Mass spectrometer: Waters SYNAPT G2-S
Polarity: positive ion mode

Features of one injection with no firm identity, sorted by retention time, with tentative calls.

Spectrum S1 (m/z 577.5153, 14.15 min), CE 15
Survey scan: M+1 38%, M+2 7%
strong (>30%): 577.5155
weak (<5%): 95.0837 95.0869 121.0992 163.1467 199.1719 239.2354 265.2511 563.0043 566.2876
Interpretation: Fragments: 265.2511 C18H33O+, 163.1467 C12H19+, 95.0869 C7H11+, 95.0837 C7H11+. Best ion formula, uncertain: C37H69O4+.

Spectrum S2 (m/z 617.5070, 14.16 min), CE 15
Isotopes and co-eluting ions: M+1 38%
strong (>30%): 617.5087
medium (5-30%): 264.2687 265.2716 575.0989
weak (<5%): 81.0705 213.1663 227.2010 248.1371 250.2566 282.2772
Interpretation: No confident formula. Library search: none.

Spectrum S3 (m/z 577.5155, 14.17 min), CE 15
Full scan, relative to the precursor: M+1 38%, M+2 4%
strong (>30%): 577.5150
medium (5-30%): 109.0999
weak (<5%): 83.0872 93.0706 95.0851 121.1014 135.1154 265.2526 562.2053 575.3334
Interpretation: Best ion formula, uncertain: C37H69O4+.

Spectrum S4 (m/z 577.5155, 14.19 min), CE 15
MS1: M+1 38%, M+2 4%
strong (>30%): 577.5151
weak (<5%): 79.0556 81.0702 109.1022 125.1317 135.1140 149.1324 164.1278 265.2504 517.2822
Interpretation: Composition C37H69O4+; not identified further. A better scan would help confirm this.

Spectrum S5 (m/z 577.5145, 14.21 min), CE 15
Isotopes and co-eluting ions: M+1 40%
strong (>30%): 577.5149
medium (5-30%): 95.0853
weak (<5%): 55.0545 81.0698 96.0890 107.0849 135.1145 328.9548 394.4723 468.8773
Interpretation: Fragment formulas: 135.1145 C10H15+, 95.0853 C7H11+. Best ion formula, uncertain: C37H69O4+.

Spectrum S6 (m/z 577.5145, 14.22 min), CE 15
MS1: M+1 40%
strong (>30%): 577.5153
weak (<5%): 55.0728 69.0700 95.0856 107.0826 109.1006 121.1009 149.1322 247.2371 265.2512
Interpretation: Composition C37H69O4+; not identified further. A better scan would help confirm this.

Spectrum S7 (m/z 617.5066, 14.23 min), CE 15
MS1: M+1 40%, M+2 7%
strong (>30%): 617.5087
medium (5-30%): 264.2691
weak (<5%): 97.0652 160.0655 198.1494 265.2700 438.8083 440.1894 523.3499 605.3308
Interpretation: No confident formula. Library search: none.

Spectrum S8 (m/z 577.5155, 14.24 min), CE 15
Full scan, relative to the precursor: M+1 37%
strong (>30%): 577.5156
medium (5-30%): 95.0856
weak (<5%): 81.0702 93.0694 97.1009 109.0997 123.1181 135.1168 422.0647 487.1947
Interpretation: Composition C37H69O4+; not identified further. A better scan would help confirm this.

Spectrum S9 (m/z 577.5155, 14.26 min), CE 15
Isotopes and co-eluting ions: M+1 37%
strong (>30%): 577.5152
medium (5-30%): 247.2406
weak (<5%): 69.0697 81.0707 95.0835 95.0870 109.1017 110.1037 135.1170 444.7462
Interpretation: Best ion formula, uncertain: C37H69O4+.

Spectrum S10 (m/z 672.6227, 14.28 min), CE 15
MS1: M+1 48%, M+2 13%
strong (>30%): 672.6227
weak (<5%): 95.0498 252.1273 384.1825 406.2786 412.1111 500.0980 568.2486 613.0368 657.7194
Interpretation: No confident formula. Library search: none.

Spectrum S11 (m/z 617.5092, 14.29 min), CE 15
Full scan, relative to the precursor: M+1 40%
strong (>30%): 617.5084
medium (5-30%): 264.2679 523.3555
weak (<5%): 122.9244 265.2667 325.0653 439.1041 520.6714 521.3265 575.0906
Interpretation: No confident formula. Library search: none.

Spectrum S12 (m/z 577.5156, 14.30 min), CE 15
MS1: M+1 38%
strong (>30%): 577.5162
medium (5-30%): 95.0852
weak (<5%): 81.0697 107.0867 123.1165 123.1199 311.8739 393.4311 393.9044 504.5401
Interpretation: Composition C37H69O4+; not identified further. A better scan would help confirm this.

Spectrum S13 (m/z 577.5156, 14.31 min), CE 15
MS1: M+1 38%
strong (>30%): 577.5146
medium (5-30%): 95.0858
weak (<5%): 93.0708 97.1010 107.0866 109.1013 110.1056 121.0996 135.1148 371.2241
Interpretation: Fragments: 121.0996 C9H13+, 97.1010 C7H13+, 95.0858 C7H11+. Best ion formula, uncertain: C37H69O4+.

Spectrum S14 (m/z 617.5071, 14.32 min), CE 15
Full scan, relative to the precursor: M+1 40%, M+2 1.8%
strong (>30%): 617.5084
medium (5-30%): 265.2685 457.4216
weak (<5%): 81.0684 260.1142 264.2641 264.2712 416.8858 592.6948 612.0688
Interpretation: No confident formula. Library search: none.

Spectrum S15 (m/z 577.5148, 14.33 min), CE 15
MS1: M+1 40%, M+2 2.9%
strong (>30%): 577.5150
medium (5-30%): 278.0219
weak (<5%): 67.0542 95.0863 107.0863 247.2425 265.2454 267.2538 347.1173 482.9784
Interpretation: Best ion formula, uncertain: C37H69O4+. A better scan would help confirm this.

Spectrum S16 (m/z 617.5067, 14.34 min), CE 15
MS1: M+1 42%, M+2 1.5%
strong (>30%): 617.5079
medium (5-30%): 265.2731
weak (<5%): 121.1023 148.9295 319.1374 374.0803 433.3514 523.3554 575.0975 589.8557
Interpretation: No confident formula. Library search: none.

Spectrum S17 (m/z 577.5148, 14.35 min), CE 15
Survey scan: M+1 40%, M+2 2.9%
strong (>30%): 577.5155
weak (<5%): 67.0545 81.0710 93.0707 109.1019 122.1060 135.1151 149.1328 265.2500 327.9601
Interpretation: Best ion formula, uncertain: C37H69O4+. A better scan would help confirm this.

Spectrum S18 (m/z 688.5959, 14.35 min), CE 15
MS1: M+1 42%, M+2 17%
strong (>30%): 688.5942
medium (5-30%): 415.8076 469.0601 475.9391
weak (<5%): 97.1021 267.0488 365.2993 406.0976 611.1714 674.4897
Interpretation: No confident formula. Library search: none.

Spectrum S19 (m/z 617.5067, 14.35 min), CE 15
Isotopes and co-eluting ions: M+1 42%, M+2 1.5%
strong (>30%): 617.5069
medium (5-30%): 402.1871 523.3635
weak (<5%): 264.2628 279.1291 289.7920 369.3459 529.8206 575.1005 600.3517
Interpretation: No confident formula. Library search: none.

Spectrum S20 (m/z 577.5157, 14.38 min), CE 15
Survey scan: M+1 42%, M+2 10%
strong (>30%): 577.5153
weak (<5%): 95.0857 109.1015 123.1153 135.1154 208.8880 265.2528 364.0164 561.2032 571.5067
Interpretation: Best ion formula, uncertain: C37H69O4+. A better scan would help confirm this.

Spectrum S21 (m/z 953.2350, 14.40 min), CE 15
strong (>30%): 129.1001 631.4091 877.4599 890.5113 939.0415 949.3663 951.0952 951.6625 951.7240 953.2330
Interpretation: Reads as multiply charged ion. This ion alone may not settle the call. The spectrum may be mixed.

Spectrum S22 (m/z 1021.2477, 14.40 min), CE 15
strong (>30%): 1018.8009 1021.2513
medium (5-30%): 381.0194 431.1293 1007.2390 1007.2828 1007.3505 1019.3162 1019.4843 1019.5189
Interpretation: Reads as multiply charged ion. This ion alone may not settle the call. The spectrum may be mixed.

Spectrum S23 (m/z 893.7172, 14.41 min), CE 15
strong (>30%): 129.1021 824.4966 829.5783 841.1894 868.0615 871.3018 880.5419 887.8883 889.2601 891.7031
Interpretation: Reads as multiply charged ion. This ion alone may not settle the call. The spectrum may be mixed.

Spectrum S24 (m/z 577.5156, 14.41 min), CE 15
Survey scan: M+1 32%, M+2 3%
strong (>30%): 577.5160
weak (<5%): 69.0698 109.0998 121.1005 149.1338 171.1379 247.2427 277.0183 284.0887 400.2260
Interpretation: Best ion formula, uncertain: C37H69O4+. A better scan would help confirm this.

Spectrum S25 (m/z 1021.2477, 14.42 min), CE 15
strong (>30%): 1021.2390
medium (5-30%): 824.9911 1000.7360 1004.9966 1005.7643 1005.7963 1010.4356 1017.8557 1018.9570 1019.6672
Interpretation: Reads as multiply charged ion. This ion alone may not settle the call. The spectrum may be mixed.

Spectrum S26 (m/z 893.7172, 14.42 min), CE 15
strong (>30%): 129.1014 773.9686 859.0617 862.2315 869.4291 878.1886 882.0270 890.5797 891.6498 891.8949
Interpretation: Reads as multiply charged ion. This ion alone may not settle the call. The spectrum may be mixed.

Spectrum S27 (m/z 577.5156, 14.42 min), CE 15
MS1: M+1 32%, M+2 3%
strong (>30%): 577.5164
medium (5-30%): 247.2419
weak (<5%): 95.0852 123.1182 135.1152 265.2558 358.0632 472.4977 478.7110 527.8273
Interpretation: Best ion formula, uncertain: C37H69O4+. A better scan would help confirm this.

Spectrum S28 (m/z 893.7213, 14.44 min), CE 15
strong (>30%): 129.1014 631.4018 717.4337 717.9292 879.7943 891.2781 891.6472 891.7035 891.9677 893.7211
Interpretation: Reads as multiply charged ion. This ion alone may not settle the call. The spectrum may be mixed.

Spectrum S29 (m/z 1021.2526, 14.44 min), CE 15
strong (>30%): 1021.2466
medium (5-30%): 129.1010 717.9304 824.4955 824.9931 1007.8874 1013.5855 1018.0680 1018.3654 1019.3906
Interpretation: Reads as multiply charged ion. This ion alone may not settle the call. The spectrum may be mixed.

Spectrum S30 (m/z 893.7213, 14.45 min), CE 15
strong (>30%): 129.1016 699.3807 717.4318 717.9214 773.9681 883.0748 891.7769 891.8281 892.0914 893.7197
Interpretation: Reads as multiply charged ion. This ion alone may not settle the call. The spectrum may be mixed.

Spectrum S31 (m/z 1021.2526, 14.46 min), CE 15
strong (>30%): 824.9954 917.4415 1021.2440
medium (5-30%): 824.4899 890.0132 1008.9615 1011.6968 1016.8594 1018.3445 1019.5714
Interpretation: Reads as multiply charged ion. This ion alone may not settle the call. The spectrum may be mixed.

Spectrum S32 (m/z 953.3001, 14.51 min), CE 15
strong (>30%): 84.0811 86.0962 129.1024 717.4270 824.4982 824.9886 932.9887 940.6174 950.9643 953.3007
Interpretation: Reads as multiply charged ion. This ion alone may not settle the call. The spectrum may be mixed.

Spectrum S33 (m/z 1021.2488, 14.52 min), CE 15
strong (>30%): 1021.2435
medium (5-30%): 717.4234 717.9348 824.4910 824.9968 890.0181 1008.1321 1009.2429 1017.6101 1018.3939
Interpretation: Reads as multiply charged ion. This ion alone may not settle the call. The spectrum may be mixed.

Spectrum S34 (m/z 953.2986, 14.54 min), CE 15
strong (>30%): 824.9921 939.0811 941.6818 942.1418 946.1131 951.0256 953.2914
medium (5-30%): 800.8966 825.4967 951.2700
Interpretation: Reads as multiply charged ion. This ion alone may not settle the call. The spectrum may be mixed.
